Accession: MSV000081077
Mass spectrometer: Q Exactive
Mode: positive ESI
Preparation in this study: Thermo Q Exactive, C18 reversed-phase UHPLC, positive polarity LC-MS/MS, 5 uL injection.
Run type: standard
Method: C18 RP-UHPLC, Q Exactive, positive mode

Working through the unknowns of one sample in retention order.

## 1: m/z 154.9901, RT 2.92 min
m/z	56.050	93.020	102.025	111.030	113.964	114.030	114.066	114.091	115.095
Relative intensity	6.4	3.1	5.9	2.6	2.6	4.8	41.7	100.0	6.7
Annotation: Not annotated.

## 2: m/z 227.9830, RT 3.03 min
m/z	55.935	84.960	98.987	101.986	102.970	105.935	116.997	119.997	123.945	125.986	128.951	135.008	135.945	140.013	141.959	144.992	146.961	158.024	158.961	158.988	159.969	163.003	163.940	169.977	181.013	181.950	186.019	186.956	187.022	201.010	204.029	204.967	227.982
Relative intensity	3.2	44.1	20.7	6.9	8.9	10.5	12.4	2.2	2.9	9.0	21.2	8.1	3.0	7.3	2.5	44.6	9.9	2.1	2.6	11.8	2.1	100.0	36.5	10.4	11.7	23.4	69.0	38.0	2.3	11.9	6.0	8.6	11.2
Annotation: Likely inorganic or metal-containing ion.

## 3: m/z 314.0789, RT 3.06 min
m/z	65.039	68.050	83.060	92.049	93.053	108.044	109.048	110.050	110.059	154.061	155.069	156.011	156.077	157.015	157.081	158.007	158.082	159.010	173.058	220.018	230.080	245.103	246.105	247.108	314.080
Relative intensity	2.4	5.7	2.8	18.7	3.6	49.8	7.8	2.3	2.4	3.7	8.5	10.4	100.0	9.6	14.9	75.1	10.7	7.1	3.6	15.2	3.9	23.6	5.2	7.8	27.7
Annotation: Unassigned.

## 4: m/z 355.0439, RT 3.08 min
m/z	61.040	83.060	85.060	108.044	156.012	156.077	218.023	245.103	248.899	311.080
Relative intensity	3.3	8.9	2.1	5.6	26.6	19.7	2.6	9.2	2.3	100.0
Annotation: Not annotated.

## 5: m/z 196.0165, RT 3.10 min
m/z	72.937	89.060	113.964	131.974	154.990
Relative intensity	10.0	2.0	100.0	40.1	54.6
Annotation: Likely inorganic or metal-containing ion.

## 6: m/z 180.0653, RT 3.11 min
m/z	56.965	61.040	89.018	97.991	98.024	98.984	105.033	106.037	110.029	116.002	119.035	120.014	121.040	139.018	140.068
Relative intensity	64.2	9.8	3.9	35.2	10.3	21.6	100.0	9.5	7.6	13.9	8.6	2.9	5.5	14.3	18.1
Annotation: Likely Hippuric acid, O=C(O)CNC(=O)c1ccccc1 (C9H9NO3, [M+H]+). Some main peaks are unassigned, so the spectrum may be mixed.

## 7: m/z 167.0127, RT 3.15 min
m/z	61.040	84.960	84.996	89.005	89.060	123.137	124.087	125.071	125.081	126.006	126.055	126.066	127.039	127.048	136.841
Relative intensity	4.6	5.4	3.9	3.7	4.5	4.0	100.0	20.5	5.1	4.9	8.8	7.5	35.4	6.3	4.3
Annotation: Reads as iron adduct ion (FeC5H12ONa+). This scan alone may not settle the call.

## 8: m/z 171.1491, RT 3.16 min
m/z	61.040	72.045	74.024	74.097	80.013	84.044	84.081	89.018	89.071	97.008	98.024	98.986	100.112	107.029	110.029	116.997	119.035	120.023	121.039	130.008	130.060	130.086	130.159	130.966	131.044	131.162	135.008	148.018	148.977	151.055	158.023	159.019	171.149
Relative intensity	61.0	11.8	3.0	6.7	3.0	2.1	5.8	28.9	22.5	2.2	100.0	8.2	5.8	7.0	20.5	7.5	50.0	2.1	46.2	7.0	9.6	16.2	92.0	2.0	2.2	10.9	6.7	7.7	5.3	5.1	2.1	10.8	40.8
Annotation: Tentative composition C9H19N2O+. The call may need more than this one scan. Some main peaks are unassigned, so the spectrum may be mixed.

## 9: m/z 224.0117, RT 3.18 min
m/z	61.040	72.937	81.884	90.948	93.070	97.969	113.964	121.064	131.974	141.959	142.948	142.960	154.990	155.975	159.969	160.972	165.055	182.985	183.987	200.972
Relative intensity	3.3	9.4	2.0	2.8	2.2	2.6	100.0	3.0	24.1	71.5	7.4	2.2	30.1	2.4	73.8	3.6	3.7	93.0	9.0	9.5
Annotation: Likely inorganic or metal-containing ion.

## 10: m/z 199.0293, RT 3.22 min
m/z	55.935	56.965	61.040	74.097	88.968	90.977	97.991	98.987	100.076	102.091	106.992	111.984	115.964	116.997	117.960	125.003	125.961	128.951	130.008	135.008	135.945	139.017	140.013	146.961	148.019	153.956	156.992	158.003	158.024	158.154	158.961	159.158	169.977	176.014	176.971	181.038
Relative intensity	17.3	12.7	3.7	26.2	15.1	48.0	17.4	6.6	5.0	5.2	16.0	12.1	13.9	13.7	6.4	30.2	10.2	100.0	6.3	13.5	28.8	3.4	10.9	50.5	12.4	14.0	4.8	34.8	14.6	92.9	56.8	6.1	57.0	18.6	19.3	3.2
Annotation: Reads as iron adduct ion (FeC7H13NO2+).

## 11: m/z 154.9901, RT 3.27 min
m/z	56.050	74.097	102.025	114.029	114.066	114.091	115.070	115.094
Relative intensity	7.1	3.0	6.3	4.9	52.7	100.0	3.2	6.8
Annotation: No annotation.

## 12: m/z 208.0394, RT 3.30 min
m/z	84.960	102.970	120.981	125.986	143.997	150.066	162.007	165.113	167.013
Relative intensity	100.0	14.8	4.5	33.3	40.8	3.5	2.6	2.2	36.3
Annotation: Reads as calcium adduct ion (CaC7H10N3O2+).

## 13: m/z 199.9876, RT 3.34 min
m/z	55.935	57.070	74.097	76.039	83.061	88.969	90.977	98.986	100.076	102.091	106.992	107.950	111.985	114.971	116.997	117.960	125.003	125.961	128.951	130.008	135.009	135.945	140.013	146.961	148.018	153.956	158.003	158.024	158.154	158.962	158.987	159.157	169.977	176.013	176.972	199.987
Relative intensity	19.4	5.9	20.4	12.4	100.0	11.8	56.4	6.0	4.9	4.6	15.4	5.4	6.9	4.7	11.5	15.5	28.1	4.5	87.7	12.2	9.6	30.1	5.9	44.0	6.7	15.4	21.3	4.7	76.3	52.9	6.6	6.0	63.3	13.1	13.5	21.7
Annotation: Reads as iron adduct ion (FeC5H8N2O3+). This scan alone may not settle the call.

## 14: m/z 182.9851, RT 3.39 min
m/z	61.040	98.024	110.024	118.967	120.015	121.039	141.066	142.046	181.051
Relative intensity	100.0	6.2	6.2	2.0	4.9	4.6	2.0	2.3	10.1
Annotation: Likely inorganic or metal-containing ion. This scan alone may not settle the call.

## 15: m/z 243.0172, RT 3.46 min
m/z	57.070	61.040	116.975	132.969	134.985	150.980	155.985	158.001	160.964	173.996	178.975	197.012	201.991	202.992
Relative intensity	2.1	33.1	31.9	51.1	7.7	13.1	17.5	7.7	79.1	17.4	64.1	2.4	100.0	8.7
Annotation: Likely inorganic or metal-containing ion.

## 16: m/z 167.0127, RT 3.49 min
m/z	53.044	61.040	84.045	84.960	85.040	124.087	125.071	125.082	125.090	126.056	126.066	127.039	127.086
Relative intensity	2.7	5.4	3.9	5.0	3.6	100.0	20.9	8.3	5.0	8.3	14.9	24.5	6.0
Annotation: Reads as iron adduct ion (FeC5H12ONa+). This scan alone may not settle the call.
